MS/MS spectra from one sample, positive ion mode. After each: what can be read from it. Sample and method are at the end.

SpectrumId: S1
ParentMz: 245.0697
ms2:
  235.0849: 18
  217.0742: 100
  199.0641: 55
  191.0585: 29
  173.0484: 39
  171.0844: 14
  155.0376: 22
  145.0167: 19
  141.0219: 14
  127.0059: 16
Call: Reads as metal adduct ion. This scan alone may not settle the call. Eluted at 1.0 min.

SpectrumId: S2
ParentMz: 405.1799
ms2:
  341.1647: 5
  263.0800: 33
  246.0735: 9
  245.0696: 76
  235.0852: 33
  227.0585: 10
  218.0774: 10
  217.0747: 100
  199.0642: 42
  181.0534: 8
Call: Ranked ion formulas (unconfirmed): C19H25N4O6+ 0.18. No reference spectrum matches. Eluted at 1.0 min.

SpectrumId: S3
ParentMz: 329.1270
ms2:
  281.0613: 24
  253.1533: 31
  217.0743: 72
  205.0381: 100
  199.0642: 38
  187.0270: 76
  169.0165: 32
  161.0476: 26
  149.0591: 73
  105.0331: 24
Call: Reads as metal adduct ion. Eluted at 1.0 min.

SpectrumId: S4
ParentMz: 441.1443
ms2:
  441.1447: 100  # C18H25N4O7S+ precursor
  321.1046: 19  # C14H17N4O3S+
  318.0629: 18
  254.1026: 49
  233.0764: 37
  204.0435: 87
  186.0324: 14
  156.0105: 26  # C6H6NO2S+
  124.0856: 49  # C6H10N3+ from *Nc1nc(C)cc(C)n1
  108.0438: 49  # C6H6NO+
Call: [M+H]+ of C18H24N4O7S, probably Cc1cc(C)nc(NS(=O)(=O)c2ccc(NC3OC(CO)C(O)C(O)C3O)cc2)n1. Eluted at 1.1 min.
Structure candidates for C18H24N4O7S [M+H]+, most likely first: Cc1cc(C)nc(NS(=O)(=O)c2ccc(NC3OC(CO)C(O)C(O)C3O)cc2)n1 (0.71); not listed (0.29)

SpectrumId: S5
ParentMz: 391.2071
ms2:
  355.1874: 25  # C17H27N2O6+ (loss of 2 H2O)
  309.1790: 13
  307.1648: 34  # C16H23N2O4+ (loss of CH8O4)
  248.1471: 9  # C11H22NO5+
  233.0785: 90  # C8H13N2O6+
  230.1386: 100  # C11H20NO4+
  216.1245: 9  # C10H18NO4+
  212.1272: 17  # C11H18NO3+
  164.1069: 17  # C10H14NO+
  116.0707: 10  # C5H10NO2+
Call: Likely formula C17H30N2O8 ([M+H]+, ion C17H31N2O8+). Eluted at 1.2 min.
Structure candidates for C17H30N2O8 [M+H]+, most likely first: CC(C)CC(NCC(=O)C(O)C(O)C(O)CO)C(=O)N1CCCC1C(=O)O (in silico) (0.17); CCC(C)C(NCC(=O)C(O)C(O)C(O)CO)C(=O)N1CCCC1C(=O)O (in silico) (0.03); not listed (0.80)

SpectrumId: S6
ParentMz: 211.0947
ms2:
  174.9838: 18
  165.1377: 15
  163.0264: 14
  149.0585: 54  # C9H9O2+ (loss of C2H6O2)
  142.9872: 12
  133.9807: 14
  105.0336: 100  # C7H5O+
  96.0442: 13
  95.0490: 16  # C6H7O+
  84.9588: 23
Call: Likely formula C11H14O4 ([M+H]+, ion C11H15O4+). This scan alone may not settle the call. Eluted at 1.2 min.
Structure candidates for C11H14O4 [M+H]+, most likely first: 2-(2-Hydroxyethoxy)ethyl benzoate, O=C(OCCOCCO)c1ccccc1 (0.28); not listed (0.72)

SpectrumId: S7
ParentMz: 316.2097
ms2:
  229.0355: 3
  221.1251: 3
  216.1238: 21  # C10H18NO4+
  159.0644: 10  # C7H11O4+
  150.0621: 13
  149.0595: 100  # C9H9O2+
  139.0383: 4
  115.0403: 5  # C5H7O3+
  106.0362: 5
  105.0336: 37  # C7H5O+
Call: Tentatively COC(=O)CCC(=O)OCCN1C(C)(C)CC(O)CC1(C)C or a related isomer (C16H29NO5, [M+H]+). Eluted at 1.3 min.
Structure candidates for C16H29NO5 [M+H]+, most likely first: COC(=O)CCC(=O)OCCN1C(C)(C)CC(O)CC1(C)C (0.41); C=C(CC(=O)OC)OOCCN1C(C)(C)CC(O)CC1(C)C (0.07); COC(=O)CCC(=O)OCCN1C(C)(C)CCC(O)C1(C)C (0.05); not listed (0.47)

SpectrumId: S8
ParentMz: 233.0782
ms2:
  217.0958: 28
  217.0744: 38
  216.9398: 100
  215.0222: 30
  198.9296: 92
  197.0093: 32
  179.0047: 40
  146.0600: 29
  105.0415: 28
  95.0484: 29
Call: Best ion formula, uncertain: C11H14NaO4+. Another ion of the same compound would help confirm this. Much of the strong signal is not assigned to this ion. Eluted at 1.3 min.

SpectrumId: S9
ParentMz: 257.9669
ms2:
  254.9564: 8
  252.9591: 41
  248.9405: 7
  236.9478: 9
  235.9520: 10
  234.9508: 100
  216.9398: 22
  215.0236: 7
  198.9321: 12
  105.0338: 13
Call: Reads as inorganic or metal-containing ion. Eluted at 1.4 min.

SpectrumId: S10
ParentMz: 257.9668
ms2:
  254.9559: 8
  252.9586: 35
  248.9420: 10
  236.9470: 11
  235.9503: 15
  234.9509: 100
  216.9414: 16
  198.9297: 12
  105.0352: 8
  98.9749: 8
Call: Reads as inorganic or metal-containing ion. Eluted at 1.4 min.

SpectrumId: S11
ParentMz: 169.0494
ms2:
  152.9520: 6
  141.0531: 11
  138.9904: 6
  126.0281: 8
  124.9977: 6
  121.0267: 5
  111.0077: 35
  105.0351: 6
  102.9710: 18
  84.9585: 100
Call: Ion formula C8H9O4+; adduct and structure open. Much of the strong signal is not assigned to this ion. Eluted at 1.4 min.

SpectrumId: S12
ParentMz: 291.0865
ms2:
  282.0278: 63
  264.0165: 24
  259.1136: 25
  256.0486: 30
  238.0382: 31
  162.0540: 71
  161.0591: 21  # C10H9O2+
  147.0427: 28  # C9H7O2+
  139.0386: 100  # C7H7O3+
  123.0434: 59  # C7H7O2+
Call: [M+H]+ of C15H14O6; probably epicatechin, Oc1cc(O)c2c(c1)OC(c1ccc(O)c(O)c1)C(O)C2 or a near isomer. Class: Flavonoids. Eluted at 1.5 min.
Structure candidates for C15H14O6 [M+H]+, most likely first: epicatechin, Oc1cc(O)c2c(c1)OC(c1ccc(O)c(O)c1)C(O)C2 (0.49); Oc1cc(O)c(CC2OC2c2ccc(O)c(O)c2)c(O)c1 (0.09); 2-(2,3-dihydroxyphenyl)-3,4-dihydro-2H-chromene-3,5,7-triol, Oc1cc(O)c2c(c1)OC(c1cccc(O)c1O)C(O)C2 (0.05); not listed (0.37)

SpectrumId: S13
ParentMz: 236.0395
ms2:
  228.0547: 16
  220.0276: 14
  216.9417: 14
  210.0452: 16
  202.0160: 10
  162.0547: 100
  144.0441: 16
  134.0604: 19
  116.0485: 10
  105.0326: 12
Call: Ranked ion formulas (unconfirmed): C11H10NO3S+ 0.17. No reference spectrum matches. Eluted at 1.5 min.

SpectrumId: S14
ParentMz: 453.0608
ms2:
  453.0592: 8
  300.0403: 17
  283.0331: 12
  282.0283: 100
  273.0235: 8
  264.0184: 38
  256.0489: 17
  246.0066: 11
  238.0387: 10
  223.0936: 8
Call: Ranked ion formulas (unconfirmed): C18H17N2O10S+ 0.24. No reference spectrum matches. Eluted at 1.5 min.

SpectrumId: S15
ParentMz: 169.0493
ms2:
  162.0544: 14
  144.0422: 11
  141.0546: 46  # C7H9O3+ (loss of CO)
  126.0302: 29
  116.0501: 8
  111.0076: 100  # C5H3O3+ (loss of C3H6O)
  102.9705: 14
  84.9595: 53
  81.0339: 10  # C5H5O+ (loss of C3H4O3)
  68.9966: 9  # C3HO2+
Call: Tentatively 2,6-Dimethoxyquinone, COC1=CC(=O)C=C(OC)C1=O (C8H8O4, [M+H]+). Class: Organooxygen compounds. Eluted at 1.6 min.
Structure candidates for C8H8O4 [M+H]+, most likely first: 2,6-Dimethoxyquinone, COC1=CC(=O)C=C(OC)C1=O (0.58); 2,5-Dimethoxy-1,4-benzoquinone, COC1=CC(=O)C(OC)=CC1=O (0.14); 4,5-dimethoxycyclohexa-3,5-diene-1,2-dione, COC1=CC(=O)C(=O)C=C1OC (0.05); 3,5-dimethoxycyclohexa-3,5-diene-1,2-dione, COC1=CC(=O)C(=O)C(OC)=C1 (0.04); not listed (0.19)

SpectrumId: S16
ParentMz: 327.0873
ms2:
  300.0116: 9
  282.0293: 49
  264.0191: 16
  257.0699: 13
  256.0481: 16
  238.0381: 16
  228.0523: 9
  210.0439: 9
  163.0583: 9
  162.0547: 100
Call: Precursor loses C2H7N to 282.0293. Ranked ion formulas (unconfirmed): C10H19N2O8S+ 0.19. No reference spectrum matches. Eluted at 1.6 min.

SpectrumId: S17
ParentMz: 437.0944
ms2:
  411.0782: 9
  300.0393: 6
  282.0284: 30
  264.0184: 10
  231.0452: 10
  230.0425: 100
  208.0608: 7  # C10H10NO4+
  190.0499: 7
  163.0584: 6
  162.0547: 38
Call: Best ion formula, uncertain: C20H18N2NaO8+. Eluted at 1.6 min.

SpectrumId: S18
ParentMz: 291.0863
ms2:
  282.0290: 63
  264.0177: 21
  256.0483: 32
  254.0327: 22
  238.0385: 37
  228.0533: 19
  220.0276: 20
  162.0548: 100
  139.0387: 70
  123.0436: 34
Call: Ion formula C15H15O6+; adduct and structure open. Much of the strong signal is not assigned to this ion. Eluted at 1.7 min.

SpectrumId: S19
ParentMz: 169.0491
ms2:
  162.0535: 5
  141.0543: 42  # C7H9O3+ (loss of CO)
  126.0309: 40
  124.0743: 5
  111.0437: 5  # C6H7O2+ (loss of C2H2O2)
  111.0074: 100  # C5H3O3+ (loss of C3H6O)
  109.0306: 5
  102.9699: 7
  84.9596: 28
  68.9965: 14  # C3HO2+
Call: Tentatively 2,6-Dimethoxyquinone, COC1=CC(=O)C=C(OC)C1=O (C8H8O4, [M+H]+). Eluted at 1.7 min.
Structure candidates for C8H8O4 [M+H]+, most likely first: 2,6-Dimethoxyquinone, COC1=CC(=O)C=C(OC)C1=O (0.59); 2,5-Dimethoxy-1,4-benzoquinone, COC1=CC(=O)C(OC)=CC1=O (0.14); 4,5-dimethoxycyclohexa-3,5-diene-1,2-dione, COC1=CC(=O)C(=O)C=C1OC (0.05); 3,5-dimethoxycyclohexa-3,5-diene-1,2-dione, COC1=CC(=O)C(=O)C(OC)=C1 (0.04); not listed (0.18)

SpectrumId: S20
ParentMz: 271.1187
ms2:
  271.1186: 100  # C14H15N4O2+ precursor
  233.1265: 13
  228.1123: 54  # C13H14N3O+ (loss of HNCO)
  226.0441: 38
  212.0703: 27  # C13H10NO2+ (loss of CH5N3)
  210.0435: 13
  186.0906: 18  # C12H12NO+ (loss of C2H3N3O)
  169.0636: 12
  163.1222: 18
  162.0547: 57  # C9H8NO2+
Call: Best ion formula, uncertain: C14H15N4O2+. This scan alone may not settle the call. Eluted at 1.7 min.

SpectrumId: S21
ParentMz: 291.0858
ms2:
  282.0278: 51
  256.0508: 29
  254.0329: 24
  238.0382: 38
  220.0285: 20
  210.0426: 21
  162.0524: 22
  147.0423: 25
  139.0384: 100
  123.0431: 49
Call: [M+H]+ of C15H14O6; probably epicatechin, Oc1cc(O)c2c(c1)OC(c1ccc(O)c(O)c1)C(O)C2 or a near isomer. Much of the strong signal is not assigned to this ion. Eluted at 1.8 min.

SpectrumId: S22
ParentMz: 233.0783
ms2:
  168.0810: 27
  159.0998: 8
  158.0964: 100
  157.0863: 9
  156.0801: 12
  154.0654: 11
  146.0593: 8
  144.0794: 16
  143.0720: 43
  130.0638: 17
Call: Best ion formula, uncertain: C11H14NaO4+. Another ion of the same compound would help confirm this. Much of the strong signal is not assigned to this ion. Eluted at 1.8 min.

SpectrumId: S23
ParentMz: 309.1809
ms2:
  309.1811: 100  # C16H25N2O4+ precursor
  307.1627: 36
  261.0273: 8
  225.1228: 16  # C11H17N2O3+ (loss of C5H8O)
  180.1021: 10  # C10H14NO2+
  151.0407: 10  # C8H7O3+
  130.0865: 40  # C6H12NO2+
  102.0886: 9
  96.0439: 22  # C5H6NO+
  84.0810: 30  # C5H10N+
Call: Best ion formula, uncertain: C16H25N2O4+. The call may need more than this one scan. Eluted at 1.9 min.

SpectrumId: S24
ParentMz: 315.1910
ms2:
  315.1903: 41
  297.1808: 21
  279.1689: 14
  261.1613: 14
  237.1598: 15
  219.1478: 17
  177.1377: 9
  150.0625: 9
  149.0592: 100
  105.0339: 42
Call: Precursor loses H2O to 297.1808, 2 H2O to 279.1689. No formula scored well. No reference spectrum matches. Eluted at 1.9 min.

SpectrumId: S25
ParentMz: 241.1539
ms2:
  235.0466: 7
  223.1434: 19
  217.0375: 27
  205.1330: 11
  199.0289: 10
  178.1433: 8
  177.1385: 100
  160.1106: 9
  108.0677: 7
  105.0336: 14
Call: Precursor loses H2O to 223.1434, 2 H2O to 205.1330, CH2O2 + H2O to 177.1385. Ranked ion formulas (unconfirmed): C12H21N2O3+ 0.75. The first would be C12H20N2O3 as [M+H]+. If C12H21N2O3+: fragments: 223.1434 C12H19N2O2+, 205.1330 C12H17N2O+, 177.1385 C11H17N2+, 160.1106 C11H14N+, 105.0336 C7H5O+. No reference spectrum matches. Eluted at 2.0 min.

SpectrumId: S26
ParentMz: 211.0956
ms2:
  174.9845: 20
  168.0797: 9
  149.0590: 52  # C9H9O2+ (loss of C2H6O2)
  142.9857: 19
  133.9788: 16
  107.0486: 8  # C7H7O+
  105.0342: 100  # C7H5O+
  95.0514: 14
  84.9596: 28
  77.0366: 7
Call: Tentatively 2-(2-Hydroxyethoxy)ethyl benzoate, O=C(OCCOCCO)c1ccccc1 (C11H14O4, [M+H]+). Class: Benzene and substituted derivatives. This scan alone may not settle the call. Eluted at 2.0 min.
Structure candidates for C11H14O4 [M+H]+, most likely first: 2-(2-Hydroxyethoxy)ethyl benzoate, O=C(OCCOCCO)c1ccccc1 (0.68); not listed (0.32)

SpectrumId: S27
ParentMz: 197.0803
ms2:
  176.9792: 11
  174.9814: 42
  158.9712: 7
  156.9727: 15
  151.0396: 100  # C8H7O3+ (loss of C2H6O)
  138.9629: 8
  138.0646: 16
  125.0038: 6
  123.0415: 7
  105.0322: 6  # C7H5O+ (loss of C3H8O3)
Call: Best ion formula, uncertain: C10H13O4+. Eluted at 2.1 min.
Structure candidates for C10H12O4 [M+H]+, most likely first: Ethyl vanillate, CCOC(=O)c1ccc(O)c(OC)c1 (0.29); not listed (0.71)

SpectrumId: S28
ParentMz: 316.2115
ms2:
  316.2106: 12  # C16H30NO5+ precursor
  261.1288: 9
  153.1376: 6
  150.0622: 11
  149.0592: 100  # C9H9O2+
  123.1165: 22  # C9H15+
  115.0378: 7  # C5H7O3+
  105.0331: 39  # C7H5O+
  102.0912: 57  # C5H12NO+
  81.0699: 7  # C6H9+
Call: Best ion formula, uncertain: C16H30NO5+. This scan alone may not settle the call. Eluted at 2.2 min.

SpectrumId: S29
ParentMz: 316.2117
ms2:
  316.2135: 14  # C16H30NO5+ precursor
  261.1309: 6
  150.0631: 13
  149.0593: 100  # C9H9O2+
  128.1069: 8  # C7H14NO+
  123.1159: 36  # C9H15+
  115.0372: 5  # C5H7O3+
  105.0332: 37  # C7H5O+
  102.0909: 68  # C5H12NO+
  81.0702: 9  # C6H9+
Call: Likely formula C16H29NO5 ([M+H]+, ion C16H30NO5+). Class: Fatty Acyls. Eluted at 2.2 min.
Structure candidates for C16H29NO5 [M+H]+, most likely first: COC(=O)CCC(=O)OCCN1C(C)(C)CC(O)CC1(C)C (0.21); COC(=O)CCC(=O)OC1CC(C)(C)N(CCO)C(C)(C)C1 (in silico) (0.06); not listed (0.73)

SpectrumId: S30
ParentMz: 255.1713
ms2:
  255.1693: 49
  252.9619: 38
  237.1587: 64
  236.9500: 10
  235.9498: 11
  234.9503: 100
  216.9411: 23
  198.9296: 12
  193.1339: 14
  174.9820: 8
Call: Ion formula C13H23N2O3+; adduct and structure open. This scan alone may not settle the call. Much of the strong signal is not assigned to this ion. Eluted at 2.2 min.

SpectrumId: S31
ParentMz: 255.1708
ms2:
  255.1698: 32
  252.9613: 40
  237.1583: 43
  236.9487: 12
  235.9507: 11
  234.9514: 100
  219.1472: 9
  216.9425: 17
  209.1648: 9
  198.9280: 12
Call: Ion formula C13H23N2O3+; adduct and structure open. This scan alone may not settle the call. Much of the strong signal is not assigned to this ion. Eluted at 2.2 min.

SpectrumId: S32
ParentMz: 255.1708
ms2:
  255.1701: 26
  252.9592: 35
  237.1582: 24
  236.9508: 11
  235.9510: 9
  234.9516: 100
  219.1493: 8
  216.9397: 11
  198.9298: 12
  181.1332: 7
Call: Ion formula C13H23N2O3+; adduct and structure open. This scan alone may not settle the call. Much of the strong signal is not assigned to this ion. Eluted at 2.3 min.

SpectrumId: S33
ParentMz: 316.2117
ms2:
  316.2118: 19  # C16H30NO5+ precursor
  150.0632: 10
  149.0590: 61  # C9H9O2+
  128.1072: 11  # C7H14NO+
  123.1165: 31  # C9H15+
  115.0382: 12  # C5H7O3+
  105.0333: 31  # C7H5O+
  102.0908: 100  # C5H12NO+
  84.0805: 11  # C5H10N+
  81.0691: 14  # C6H9+
Call: Likely formula C16H29NO5 ([M+H]+, ion C16H30NO5+). Eluted at 2.3 min.
Structure candidates for C16H29NO5 [M+H]+, most likely first: COC(=O)CCC(=O)OCCN1C(C)(C)CC(O)CC1(C)C (0.21); COC(=O)CCC(=O)OC1CC(C)(C)N(CCO)C(C)(C)C1 (in silico) (0.06); not listed (0.73)

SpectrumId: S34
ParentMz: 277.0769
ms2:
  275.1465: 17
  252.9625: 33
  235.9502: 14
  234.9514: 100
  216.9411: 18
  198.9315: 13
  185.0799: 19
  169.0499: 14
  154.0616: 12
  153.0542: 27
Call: Ion formula C12H13N4O2S+; adduct and structure open. This scan alone may not settle the call. Much of the strong signal is not assigned to this ion. Eluted at 2.5 min.

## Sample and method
Species: Homo sapiens
MS platform: impact
This injection: method: C18 RP-UHPLC, positive mode, Bruker Maxis Impact; material: Urine
Data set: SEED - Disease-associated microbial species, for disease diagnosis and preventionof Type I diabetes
